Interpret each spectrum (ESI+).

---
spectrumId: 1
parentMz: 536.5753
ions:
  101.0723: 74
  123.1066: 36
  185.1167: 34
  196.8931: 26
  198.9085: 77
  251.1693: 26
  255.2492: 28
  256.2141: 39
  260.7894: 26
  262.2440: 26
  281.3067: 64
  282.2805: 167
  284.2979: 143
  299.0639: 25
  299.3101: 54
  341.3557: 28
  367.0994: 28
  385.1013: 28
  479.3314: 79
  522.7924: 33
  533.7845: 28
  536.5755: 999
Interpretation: Best ion formula, uncertain: C36H74NO+. A better scan would help confirm this. Eluted at 570 s.

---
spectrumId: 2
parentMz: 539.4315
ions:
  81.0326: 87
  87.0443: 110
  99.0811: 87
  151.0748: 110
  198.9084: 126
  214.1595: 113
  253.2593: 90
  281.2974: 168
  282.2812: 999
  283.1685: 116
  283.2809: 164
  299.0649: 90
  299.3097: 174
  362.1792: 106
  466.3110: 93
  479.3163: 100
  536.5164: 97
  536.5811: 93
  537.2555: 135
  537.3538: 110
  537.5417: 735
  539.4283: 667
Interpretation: Best ion formula, uncertain: C32H59O6+. This spectrum alone may not be enough to confirm it. Much of the strong signal is not assigned to this ion. Eluted at 553 s.

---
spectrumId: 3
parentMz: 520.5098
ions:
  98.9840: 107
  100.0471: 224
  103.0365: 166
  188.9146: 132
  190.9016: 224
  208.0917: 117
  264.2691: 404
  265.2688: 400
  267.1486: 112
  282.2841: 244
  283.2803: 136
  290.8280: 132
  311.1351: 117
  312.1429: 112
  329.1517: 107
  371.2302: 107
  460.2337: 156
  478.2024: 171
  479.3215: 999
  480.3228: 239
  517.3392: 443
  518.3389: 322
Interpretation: Best ion formula, uncertain: C34H66NO2+. Much of the strong signal is not assigned to this ion. Eluted at 594 s.

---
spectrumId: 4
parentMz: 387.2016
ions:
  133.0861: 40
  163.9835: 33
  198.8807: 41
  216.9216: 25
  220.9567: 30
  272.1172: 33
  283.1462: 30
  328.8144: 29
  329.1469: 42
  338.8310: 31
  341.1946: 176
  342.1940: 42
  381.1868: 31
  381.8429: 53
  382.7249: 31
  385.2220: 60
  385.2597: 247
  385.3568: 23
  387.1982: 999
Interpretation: Mass differences fit CH2O2 to 341.1946. No formula scored well. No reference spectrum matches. Eluted at 598 s.

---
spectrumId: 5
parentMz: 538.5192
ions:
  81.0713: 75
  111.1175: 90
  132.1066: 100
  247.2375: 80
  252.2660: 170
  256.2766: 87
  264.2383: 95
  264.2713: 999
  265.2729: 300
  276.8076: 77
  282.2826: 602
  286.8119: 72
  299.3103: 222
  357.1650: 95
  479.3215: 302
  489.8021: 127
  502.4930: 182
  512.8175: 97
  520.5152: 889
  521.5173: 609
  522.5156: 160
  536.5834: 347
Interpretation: Composition C34H68NO3+; not identified further. A better scan would help confirm this. Much of the strong signal is not assigned to this ion. Eluted at 593 s.

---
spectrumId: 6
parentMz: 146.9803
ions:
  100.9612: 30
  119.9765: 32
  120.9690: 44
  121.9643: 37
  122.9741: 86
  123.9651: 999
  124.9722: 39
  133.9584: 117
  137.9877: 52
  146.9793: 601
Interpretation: Likely inorganic or metal-containing ion. Confidence 0.80. Eluted at 619 s.

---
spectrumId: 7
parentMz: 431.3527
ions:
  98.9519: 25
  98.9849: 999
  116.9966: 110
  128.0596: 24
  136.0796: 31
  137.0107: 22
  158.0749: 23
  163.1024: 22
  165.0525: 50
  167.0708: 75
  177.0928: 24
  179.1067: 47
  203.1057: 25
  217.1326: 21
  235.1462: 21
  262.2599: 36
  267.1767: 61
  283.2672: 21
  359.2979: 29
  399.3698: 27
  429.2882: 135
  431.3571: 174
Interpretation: Best ion formula, uncertain: C28H47O3+. A better scan would help confirm this. Much of the strong signal is not assigned to this ion. Eluted at 551 s.

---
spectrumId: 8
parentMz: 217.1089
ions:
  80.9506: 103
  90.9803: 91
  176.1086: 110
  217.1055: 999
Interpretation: Likely inorganic or metal-containing ion. A better scan would help confirm this. Confidence 0.71. Eluted at 606 s.

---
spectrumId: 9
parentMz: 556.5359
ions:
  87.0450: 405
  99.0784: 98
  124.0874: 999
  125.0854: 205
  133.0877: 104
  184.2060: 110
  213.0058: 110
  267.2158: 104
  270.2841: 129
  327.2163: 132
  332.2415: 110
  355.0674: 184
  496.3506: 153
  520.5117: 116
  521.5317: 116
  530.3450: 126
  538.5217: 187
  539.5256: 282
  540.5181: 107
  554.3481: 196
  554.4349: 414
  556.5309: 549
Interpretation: Mass differences fit 2 H2O to 520.5117. No formula scored well. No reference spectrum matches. Eluted at 559 s.

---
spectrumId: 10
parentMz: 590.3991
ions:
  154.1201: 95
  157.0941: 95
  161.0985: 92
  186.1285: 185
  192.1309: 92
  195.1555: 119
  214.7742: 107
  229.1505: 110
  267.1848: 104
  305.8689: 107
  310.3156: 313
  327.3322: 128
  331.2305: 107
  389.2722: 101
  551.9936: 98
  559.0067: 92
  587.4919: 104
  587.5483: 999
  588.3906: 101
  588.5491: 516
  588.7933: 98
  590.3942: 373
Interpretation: No formula scored well. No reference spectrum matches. Eluted at 550 s.

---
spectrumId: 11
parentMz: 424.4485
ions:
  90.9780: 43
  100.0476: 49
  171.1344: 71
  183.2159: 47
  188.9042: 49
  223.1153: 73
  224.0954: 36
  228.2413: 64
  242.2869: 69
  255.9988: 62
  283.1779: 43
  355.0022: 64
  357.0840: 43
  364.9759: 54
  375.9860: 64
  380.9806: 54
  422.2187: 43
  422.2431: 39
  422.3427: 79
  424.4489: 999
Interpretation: Best ion formula, uncertain: C28H58NO+. A better scan would help confirm this. Eluted at 597 s.

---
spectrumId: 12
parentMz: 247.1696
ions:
  80.9485: 48
  110.0972: 47
  123.9469: 30
  124.0887: 999
  125.0796: 107
  125.0910: 101
  125.9856: 26
  148.0889: 137  # C10H12O+•
  165.1134: 32
  172.0103: 36
  176.0949: 47
  206.1257: 41
  230.1552: 42
  231.1565: 41
Interpretation: Composition C16H23O2+; not identified further. A better scan would help confirm this. Confidence 0.94. Eluted at 582 s.

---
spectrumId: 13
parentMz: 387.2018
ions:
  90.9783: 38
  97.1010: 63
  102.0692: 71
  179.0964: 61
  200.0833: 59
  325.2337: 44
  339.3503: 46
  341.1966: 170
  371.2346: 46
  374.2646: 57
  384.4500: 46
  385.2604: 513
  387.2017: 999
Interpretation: Mass differences fit CH2O2 to 341.1966. By mass alone: 97.1010 C7H13+. No formula scored well. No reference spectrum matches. Eluted at 571 s.

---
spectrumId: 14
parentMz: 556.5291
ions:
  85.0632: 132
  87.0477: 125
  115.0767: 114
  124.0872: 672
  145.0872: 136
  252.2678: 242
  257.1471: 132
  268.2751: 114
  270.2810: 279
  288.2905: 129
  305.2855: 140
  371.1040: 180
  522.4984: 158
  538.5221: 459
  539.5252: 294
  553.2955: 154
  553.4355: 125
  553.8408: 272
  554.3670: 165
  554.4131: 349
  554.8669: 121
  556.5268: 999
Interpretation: Best ion formula, uncertain: C34H70NO4+. Eluted at 557 s.

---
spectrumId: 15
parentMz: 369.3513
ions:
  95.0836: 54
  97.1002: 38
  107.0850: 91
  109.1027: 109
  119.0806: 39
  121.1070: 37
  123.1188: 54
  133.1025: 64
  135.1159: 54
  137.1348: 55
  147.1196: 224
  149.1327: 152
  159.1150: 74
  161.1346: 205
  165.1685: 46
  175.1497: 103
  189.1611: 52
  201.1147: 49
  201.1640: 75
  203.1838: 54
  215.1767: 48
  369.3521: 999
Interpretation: Composition C27H45+; not identified further. Eluted at 578 s.

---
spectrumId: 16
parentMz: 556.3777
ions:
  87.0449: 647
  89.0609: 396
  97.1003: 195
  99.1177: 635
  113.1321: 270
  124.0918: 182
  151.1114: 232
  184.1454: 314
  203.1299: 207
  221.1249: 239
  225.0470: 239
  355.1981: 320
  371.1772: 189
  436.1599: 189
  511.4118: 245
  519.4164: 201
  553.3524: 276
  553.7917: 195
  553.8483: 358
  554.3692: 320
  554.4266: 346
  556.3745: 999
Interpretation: By mass alone: 113.1321 C8H17+, 97.1003 C7H13+. No formula scored well. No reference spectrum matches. Eluted at 602 s.

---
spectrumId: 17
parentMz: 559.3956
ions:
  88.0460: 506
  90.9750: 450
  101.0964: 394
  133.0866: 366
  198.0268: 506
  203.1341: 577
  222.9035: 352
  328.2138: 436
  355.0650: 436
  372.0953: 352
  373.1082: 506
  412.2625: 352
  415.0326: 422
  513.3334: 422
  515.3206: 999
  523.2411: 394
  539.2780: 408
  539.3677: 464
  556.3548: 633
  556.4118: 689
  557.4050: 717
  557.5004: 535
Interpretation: By mass alone: 101.0964 C6H13O+. No formula scored well. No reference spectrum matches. Eluted at 609 s.

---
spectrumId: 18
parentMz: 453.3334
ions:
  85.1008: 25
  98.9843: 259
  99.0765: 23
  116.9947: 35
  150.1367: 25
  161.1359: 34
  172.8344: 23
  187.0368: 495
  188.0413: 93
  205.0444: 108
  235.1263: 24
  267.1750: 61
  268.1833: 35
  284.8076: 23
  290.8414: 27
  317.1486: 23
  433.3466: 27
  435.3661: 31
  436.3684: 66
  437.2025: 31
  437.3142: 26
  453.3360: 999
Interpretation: Best ion formula, uncertain: C30H45O3+. A better scan would help confirm this. Eluted at 553 s.

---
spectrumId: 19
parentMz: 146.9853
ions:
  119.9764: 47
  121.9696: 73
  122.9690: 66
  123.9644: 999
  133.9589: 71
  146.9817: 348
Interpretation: Likely inorganic or metal-containing ion. Confidence 0.80. Eluted at 608 s.

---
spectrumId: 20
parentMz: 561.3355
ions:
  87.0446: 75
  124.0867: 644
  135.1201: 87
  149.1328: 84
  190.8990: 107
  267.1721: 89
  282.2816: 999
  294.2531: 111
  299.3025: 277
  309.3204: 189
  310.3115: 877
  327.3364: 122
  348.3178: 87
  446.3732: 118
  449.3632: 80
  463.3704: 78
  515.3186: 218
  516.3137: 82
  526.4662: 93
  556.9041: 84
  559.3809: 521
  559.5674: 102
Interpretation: By mass alone: 149.1328 C11H17+, 87.0446 C4H7O2+. No formula scored well. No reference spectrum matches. Eluted at 554 s.

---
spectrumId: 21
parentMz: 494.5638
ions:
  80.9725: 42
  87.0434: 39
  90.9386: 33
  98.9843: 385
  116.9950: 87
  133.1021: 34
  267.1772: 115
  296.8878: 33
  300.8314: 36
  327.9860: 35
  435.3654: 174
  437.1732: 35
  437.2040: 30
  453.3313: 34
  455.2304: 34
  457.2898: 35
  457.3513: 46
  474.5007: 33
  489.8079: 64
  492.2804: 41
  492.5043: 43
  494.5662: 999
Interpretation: Best ion formula, uncertain: C34H72N+. A better scan would help confirm this. Eluted at 590 s.

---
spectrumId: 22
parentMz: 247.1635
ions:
  80.9503: 63
  86.0950: 76
  124.0869: 999  # C6H10N3+ (loss of C6H9N3)
  148.0927: 91
  165.1122: 56  # C8H13N4+ (loss of C4H6N2)
  206.1430: 41
Interpretation: Best ion formula, uncertain: C12H19N6+. Confidence 0.85. Eluted at 570 s.

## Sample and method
Organism: Homo sapiens
Acquired on: maXis impact HD
Sample: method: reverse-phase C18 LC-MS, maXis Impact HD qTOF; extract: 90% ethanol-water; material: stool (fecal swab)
Dataset: American Gut Phase 1 - Metabolomics
